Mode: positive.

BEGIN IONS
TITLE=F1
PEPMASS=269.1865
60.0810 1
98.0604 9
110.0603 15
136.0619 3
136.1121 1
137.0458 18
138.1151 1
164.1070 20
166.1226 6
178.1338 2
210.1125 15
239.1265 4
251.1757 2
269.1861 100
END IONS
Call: Composition C14H25N2O3+; not identified further. This scan alone may not settle the call. Confidence 0.92. Retention 2.4 min.
Fragment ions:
m/z 269.1861 C14H25N2O3+ precursor
m/z 251.1757 C14H23N2O2+ (loss of H2O)
m/z 210.1125 C11H16NO3+ (loss of C3H9N)
m/z 166.1226 C10H16NO+
m/z 164.1070 C10H14NO+
m/z 136.1121 C9H14N+
m/z 110.0603 C6H8NO+
m/z 98.0604 C5H8NO+
m/z 60.0810 C3H10N+

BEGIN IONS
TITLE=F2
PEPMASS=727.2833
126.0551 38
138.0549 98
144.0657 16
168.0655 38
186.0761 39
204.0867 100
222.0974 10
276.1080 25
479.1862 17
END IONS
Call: Low-mass fragments fit 168.0655 C8H10NO3+, 144.0657 C6H10NO3+, 138.0549 C7H8NO2+, 126.0551 C6H8NO2+. Retention 2.4 min.

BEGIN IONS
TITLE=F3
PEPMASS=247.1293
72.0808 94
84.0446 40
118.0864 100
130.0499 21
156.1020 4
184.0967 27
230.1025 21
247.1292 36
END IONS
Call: [M+H]+ of C10H18N2O5, probably gamma-glutamylvaline, CC(C)C(NC(=O)CCC(N)C(=O)O)C(=O)O. Likely class: Carboxylic acids and derivatives. Confidence 0.71. Retention 2.4 min.
Ranked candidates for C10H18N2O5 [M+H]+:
gamma-glutamylvaline, CC(C)C(NC(=O)CCC(N)C(=O)O)C(=O)O 0.71
2-amino-5-[[(1S)-1-carboxybutyl]amino]-5-oxopentanoic acid, CCCC(NC(=O)CCC(N)C(=O)O)C(=O)O 0.04
not listed 0.25
Fragment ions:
m/z 247.1292 C10H19N2O5+ precursor
m/z 230.1025 C10H16NO5+ (loss of NH3)
m/z 184.0967 C9H14NO3+ (loss of CH5NO2)
m/z 156.1020 C8H14NO2+ (loss of C2H5NO3)
m/z 130.0499 C5H8NO3+
m/z 118.0864 C5H12NO2+
m/z 84.0446 C4H6NO+
m/z 72.0808 C4H10N+ valine immonium

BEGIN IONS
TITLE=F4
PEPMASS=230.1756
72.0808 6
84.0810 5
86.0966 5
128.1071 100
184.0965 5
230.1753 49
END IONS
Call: Ion C12H24NO3+, likely [M+H]+ of C12H23NO3; structure open. Confidence 0.83. Retention 2.4 min.
Fragment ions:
m/z 230.1753 C12H24NO3+ precursor
m/z 128.1071 C7H14NO+
m/z 86.0966 C5H12N+
m/z 84.0810 C5H10N+
m/z 72.0808 C4H10N+

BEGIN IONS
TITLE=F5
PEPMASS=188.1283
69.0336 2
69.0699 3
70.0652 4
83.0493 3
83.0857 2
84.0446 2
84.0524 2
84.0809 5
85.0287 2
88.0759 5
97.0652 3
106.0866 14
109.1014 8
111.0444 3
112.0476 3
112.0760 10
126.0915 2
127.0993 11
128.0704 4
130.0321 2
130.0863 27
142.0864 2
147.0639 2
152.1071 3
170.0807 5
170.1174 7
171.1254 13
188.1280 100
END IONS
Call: Tentative composition C9H18NO3+. This scan alone may not settle the call. Confidence 0.82. Retention 2.4 min.
Ranked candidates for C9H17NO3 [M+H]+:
CC(=O)CC(C)NCCCC(=O)O 0.14
8-amino-7-oxononanoic acid, CC(N)C(=O)CCCCCC(=O)O 0.05
not listed 0.81
Fragment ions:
m/z 188.1280 C9H18NO3+ precursor
m/z 170.1174 C9H16NO2+ (loss of H2O)
m/z 152.1071 C9H14NO+ (loss of 2 H2O)
m/z 142.0864 C7H12NO2+ (loss of C2H6O)
m/z 130.0863 C6H12NO2+ (loss of C3H6O)
m/z 128.0704 C6H10NO2+ (loss of C3H8O)
m/z 126.0915 C7H12NO+ (loss of C2H6O2)
m/z 112.0760 C6H10NO+ (loss of C3H8O2)
m/z 111.0444 C6H7O2+ (loss of C3H11NO)
m/z 109.1014 C8H13+ (loss of CH5NO3)
m/z 106.0866 C4H12NO2+ (loss of C5H6O)
m/z 97.0652 C6H9O+ (loss of C3H9NO2)
m/z 88.0759 C4H10NO+
m/z 85.0287 C4H5O2+
m/z 84.0809 C5H10N+
m/z 84.0446 C4H6NO+
m/z 83.0857 C6H11+
m/z 83.0493 C5H7O+
m/z 70.0652 C4H8N+
m/z 69.0699 C5H9+
m/z 69.0336 C4H5O+

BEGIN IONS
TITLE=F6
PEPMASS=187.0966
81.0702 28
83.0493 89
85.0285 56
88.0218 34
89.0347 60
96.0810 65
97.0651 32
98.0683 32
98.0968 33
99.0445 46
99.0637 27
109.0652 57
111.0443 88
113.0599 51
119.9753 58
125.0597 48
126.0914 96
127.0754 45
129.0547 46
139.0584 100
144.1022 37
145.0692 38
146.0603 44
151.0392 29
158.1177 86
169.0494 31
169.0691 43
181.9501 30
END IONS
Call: Losses from the precursor: C2H4O2 to 127.0754. Low-mass fragments fit 129.0547 C6H9O3+, 127.0754 C7H11O2+, 126.0914 C7H12NO+, 125.0597 C7H9O2+, 113.0599 C6H9O2+, 111.0443 C6H7O2+, 109.0652 C7H9O+, 99.0445 C5H7O2+, 97.0651 C6H9O+, 96.0810 C6H10N+, 85.0285 C4H5O2+, 83.0493 C5H7O+, 81.0702 C6H9+. Retention 2.4 min.

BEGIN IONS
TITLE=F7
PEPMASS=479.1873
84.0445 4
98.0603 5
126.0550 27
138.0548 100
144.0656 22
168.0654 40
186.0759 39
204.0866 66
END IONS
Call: Likely (NAG)(NAM)-None, CC(=O)NC1C(OC2C(CO)OC(O)C(NC(C)=O)C2OC(C)C(=O)O)OC(CO)C(O)C1O or a close isomer (C19H32N2O13, [M+H-H2O]+). Likely class: Organooxygen compounds. Confidence 0.82. Retention 2.4 min.
Ranked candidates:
(NAG)(NAM)-None, CC(=O)NC1C(OC2C(CO)OC(O)C(NC(C)=O)C2OC(C)C(=O)O)OC(CO)C(O)C1O as [M+H-H2O]+ 0.48
(NAG)(anNAM)-None, CC(=O)NC1C(OC2C3COC(O3)C(NC(C)=O)C2OC(C)C(=O)O)OC(CO)C(O)C1O as [M+H]+ 0.07
beta-MurNAc-(1->4)-GlcpNAc, CC(=O)NC1C(O)OC(CO)C(OC2OC(CO)C(O)C(OC(C)C(=O)O)C2NC(C)=O)C1O as [M+H-H2O]+ 0.07
CC(=O)NC1C(OC(=O)C(C)OC2C(O)C(CO)OC(O)C2NC(C)=O)OC(CO)C(O)C1O as [M+H-H2O]+ 0.03
not listed 0.35
Fragment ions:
m/z 204.0866 C8H14NO5+
m/z 186.0759 C8H12NO4+
m/z 168.0654 C8H10NO3+
m/z 144.0656 C6H10NO3+
m/z 138.0548 C7H8NO2+
m/z 126.0550 C6H8NO2+
m/z 98.0603 C5H8NO+
m/z 84.0445 C4H6NO+

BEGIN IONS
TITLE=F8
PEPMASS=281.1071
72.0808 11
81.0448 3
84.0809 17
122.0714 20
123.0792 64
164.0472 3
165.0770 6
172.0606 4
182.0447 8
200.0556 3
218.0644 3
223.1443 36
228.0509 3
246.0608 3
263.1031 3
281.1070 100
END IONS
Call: Tentative composition C12H17N4O2S+. Confidence 0.61. Retention 2.5 min.
Ranked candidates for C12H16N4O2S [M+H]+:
Cc1ncc(Cn2c(C)c(CCO)sc2=O)c(N)n1 0.18
not listed 0.82
Fragment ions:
m/z 281.1070 C12H17N4O2S+ precursor
m/z 165.0770 C7H9N4O+
m/z 123.0792 C6H9N3+•
m/z 122.0714 C6H8N3+
m/z 84.0809 C5H10N+
m/z 81.0448 C4H5N2+
m/z 72.0808 C4H10N+

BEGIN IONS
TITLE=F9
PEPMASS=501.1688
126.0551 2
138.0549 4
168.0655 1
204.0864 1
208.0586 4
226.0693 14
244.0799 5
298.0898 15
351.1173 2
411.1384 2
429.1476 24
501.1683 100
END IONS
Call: [M+Na]+ of C19H30N2O12, probably (NAG)(anNAM)-None, CC(=O)NC1C(OC2C3COC(O3)C(NC(C)=O)C2OC(C)C(=O)O)OC(CO)C(O)C1O. Confidence 0.77. Retention 2.5 min.
Ranked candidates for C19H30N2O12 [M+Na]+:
(NAG)(anNAM)-None, CC(=O)NC1C(OC2C3COC(O3)C(NC(C)=O)C2OC(C)C(=O)O)OC(CO)C(O)C1O 0.77
not listed 0.23
Fragment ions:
m/z 501.1683 C19H30N2NaO12+ precursor
m/z 429.1476 C16H26N2NaO10+ (loss of C3H4O2)
m/z 351.1173 C14H20N2NaO7+
m/z 298.0898 C11H17NNaO7+
m/z 244.0799 C8H15NNaO6+
m/z 226.0693 C8H13NNaO5+
m/z 208.0586 C8H11NNaO4+
m/z 204.0864 C8H14NO5+ HexNAc oxonium
m/z 168.0655 C8H10NO3+
m/z 138.0549 C7H8NO2+
m/z 126.0551 C6H8NO2+

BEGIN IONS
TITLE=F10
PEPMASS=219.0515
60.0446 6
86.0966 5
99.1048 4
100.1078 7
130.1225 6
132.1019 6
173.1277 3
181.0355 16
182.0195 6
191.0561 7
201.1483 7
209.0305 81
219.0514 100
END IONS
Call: Composition C9H7N4O3+; not identified further. This ion alone may not settle the call. Retention 2.5 min.

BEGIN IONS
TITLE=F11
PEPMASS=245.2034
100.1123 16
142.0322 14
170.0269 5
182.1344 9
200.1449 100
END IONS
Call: Losses from the precursor: C2H7N to 200.1449. Low-mass fragments fit 100.1123 C6H14N+. Retention 2.5 min.

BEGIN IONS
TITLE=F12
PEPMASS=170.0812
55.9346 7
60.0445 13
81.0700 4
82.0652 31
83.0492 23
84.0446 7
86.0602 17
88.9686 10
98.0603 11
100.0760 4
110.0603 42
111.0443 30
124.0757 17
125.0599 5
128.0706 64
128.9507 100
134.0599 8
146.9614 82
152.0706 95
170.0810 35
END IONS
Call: Composition C8H12NO3+; not identified further. Confidence 1.00. Retention 2.5 min.
Fragment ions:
m/z 170.0810 C8H12NO3+ precursor
m/z 152.0706 C8H10NO2+ (loss of H2O)
m/z 134.0599 C8H8NO+ (loss of 2 H2O)
m/z 128.0706 C6H10NO2+ (loss of C2H2O)
m/z 125.0599 C7H9O2+ (loss of CH3NO)
m/z 124.0757 C7H10NO+ (loss of CH2O2)
m/z 111.0443 C6H7O2+ (loss of C2H5NO)
m/z 110.0603 C6H8NO+ (loss of C2H4O2)
m/z 100.0760 C5H10NO+ (loss of C3H2O2)
m/z 98.0603 C5H8NO+ (loss of C3H4O2)
m/z 86.0602 C4H8NO+ (loss of C4H4O2)
m/z 84.0446 C4H6NO+ (loss of C4H6O2)
m/z 83.0492 C5H7O+ (loss of C3H5NO2)
m/z 82.0652 C5H8N+ (loss of C3H4O3)
m/z 81.0700 C6H9+ (loss of C2H3NO3)
m/z 60.0445 C2H6NO+

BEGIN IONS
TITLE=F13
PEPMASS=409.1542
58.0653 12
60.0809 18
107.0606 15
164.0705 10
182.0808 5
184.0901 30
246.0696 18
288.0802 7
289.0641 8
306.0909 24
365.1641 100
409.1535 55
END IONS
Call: Candidate ion formulas, none certain: C18H25N4O5S+ (score 0.50, explains 98%). The first would be C18H24N4O5S as [M+H]+. Assuming C18H25N4O5S+: peaks explained: 365.1641 C17H25N4O3S+, 306.0909 C14H16N3O3S+, 289.0641 C14H13N2O3S+, 288.0802 C14H14N3O2S+, 246.0696 C12H12N3OS+, 184.0901 C8H14N3S+, 182.0808 C9H12NO3+, 164.0705 C9H10NO2+, 107.0606 C6H7N2+, 60.0809 C3H10N+, 58.0653 C3H8N+. Losses from the precursor: CO2 to 365.1641. Retention 2.5 min.

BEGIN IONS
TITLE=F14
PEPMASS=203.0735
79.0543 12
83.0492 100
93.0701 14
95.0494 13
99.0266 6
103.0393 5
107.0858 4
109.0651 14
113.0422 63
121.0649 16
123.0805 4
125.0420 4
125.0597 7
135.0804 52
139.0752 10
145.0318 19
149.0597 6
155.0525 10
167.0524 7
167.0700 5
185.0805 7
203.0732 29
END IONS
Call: Candidate ion formulas, none certain: C9H15O3S+ (score 0.82, explains 97%). Assuming C9H15O3S+: assigned ions: 167.0700 C9H11O3+, 167.0524 C9H11OS+, 155.0525 C8H11OS+, 149.0597 C9H9O2+, 145.0318 C6H9O2S+, 139.0752 C8H11O2+, 135.0804 C9H11O+, 125.0597 C7H9O2+, 125.0420 C7H9S+, 123.0805 C8H11O+, 121.0649 C8H9O+, 113.0422 C6H9S+, 109.0651 C7H9O+, 107.0858 C8H11+, 103.0393 C4H7O3+, 99.0266 C5H7S+, 95.0494 C6H7O+, 93.0701 C7H9+, 83.0492 C5H7O+, 79.0543 C6H7+. Retention 2.6 min.

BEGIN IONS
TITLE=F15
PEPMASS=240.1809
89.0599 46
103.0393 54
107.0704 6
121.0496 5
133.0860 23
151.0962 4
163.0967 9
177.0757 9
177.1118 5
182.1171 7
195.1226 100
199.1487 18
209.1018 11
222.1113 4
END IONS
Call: Ion C10H26NO5+, likely [M+NH4]+ of C10H22O5; structure open. Likely class: Organooxygen compounds. Confidence 0.89. Retention 2.6 min.
Ranked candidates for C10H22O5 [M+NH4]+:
3,6,9,12-Tetraoxatetradecan-1-ol, CCOCCOCCOCCOCCO 0.39
not listed 0.61
Fragment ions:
m/z 195.1226 C8H19O5+ (loss of C2H7N)
m/z 177.1118 C8H17O4+ (loss of C2H9NO)
m/z 163.0967 C7H15O4+ (loss of C3H11NO)
m/z 151.0962 C6H15O4+ (loss of C4H11NO)
m/z 121.0496 C4H9O4+
m/z 107.0704 C4H11O3+
m/z 103.0393 C4H7O3+
m/z 89.0599 C4H9O2+

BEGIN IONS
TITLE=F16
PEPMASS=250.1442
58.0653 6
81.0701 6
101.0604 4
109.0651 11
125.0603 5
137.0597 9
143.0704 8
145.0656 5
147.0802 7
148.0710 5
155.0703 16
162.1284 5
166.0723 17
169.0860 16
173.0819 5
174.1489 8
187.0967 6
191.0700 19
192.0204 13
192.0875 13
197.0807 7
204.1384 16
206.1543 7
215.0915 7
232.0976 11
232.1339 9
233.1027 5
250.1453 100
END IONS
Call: Tentative composition C14H20NO3+. Confidence 0.79. Retention 2.6 min.
Fragment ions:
m/z 250.1453 C14H20NO3+ precursor
m/z 232.1339 C14H18NO2+ (loss of H2O)
m/z 206.1543 C13H20NO+ (loss of CO2)
m/z 204.1384 C13H18NO+ (loss of CH2O2)
m/z 191.0700 C11H11O3+ (loss of C3H9N)
m/z 169.0860 C9H13O3+ (loss of C5H7N)
m/z 162.1284 C11H16N+ (loss of C3H4O3)
m/z 155.0703 C8H11O3+ (loss of C6H9N)
m/z 147.0802 C10H11O+
m/z 145.0656 C10H9O+
m/z 143.0704 C7H11O3+
m/z 137.0597 C8H9O2+
m/z 125.0603 C7H9O2+
m/z 109.0651 C7H9O+
m/z 101.0604 C5H9O2+
m/z 81.0701 C6H9+
m/z 58.0653 C3H8N+

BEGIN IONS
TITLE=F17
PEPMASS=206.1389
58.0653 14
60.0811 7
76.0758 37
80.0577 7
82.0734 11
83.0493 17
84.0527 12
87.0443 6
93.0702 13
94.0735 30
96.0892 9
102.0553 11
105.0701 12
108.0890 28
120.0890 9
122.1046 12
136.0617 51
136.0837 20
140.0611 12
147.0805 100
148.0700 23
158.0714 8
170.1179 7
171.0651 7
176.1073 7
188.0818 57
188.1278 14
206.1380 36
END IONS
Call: Composition C9H20NO4+; not identified further. Retention 2.6 min.

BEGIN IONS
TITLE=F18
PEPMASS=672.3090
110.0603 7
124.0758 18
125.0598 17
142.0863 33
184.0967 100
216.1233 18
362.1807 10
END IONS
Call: Ion C28H50NO17+, likely [M+H]+ of C28H49NO17; structure open. Likely class: Organooxygen compounds. Confidence 0.87. Retention 2.6 min.
Fragment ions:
m/z 362.1807 C16H28NO8+
m/z 216.1233 C10H18NO4+
m/z 184.0967 C9H14NO3+
m/z 142.0863 C7H12NO2+
m/z 125.0598 C7H9O2+
m/z 124.0758 C7H10NO+
m/z 110.0603 C6H8NO+

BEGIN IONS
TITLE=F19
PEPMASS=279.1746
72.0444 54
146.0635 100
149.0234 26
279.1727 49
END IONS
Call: Candidate ion formulas, none certain: C12H27N2O3S+ (score 0.77, explains 80%). The first would be C12H26N2O3S as [M+H]+. Assuming C12H27N2O3S+: assigned ions: 146.0635 C6H12NOS+, 72.0444 C3H6NO+. Retention 2.6 min.

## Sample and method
Species named by the depositors: Cyanobacteria
Mass spectrometer: Q Exactive
Study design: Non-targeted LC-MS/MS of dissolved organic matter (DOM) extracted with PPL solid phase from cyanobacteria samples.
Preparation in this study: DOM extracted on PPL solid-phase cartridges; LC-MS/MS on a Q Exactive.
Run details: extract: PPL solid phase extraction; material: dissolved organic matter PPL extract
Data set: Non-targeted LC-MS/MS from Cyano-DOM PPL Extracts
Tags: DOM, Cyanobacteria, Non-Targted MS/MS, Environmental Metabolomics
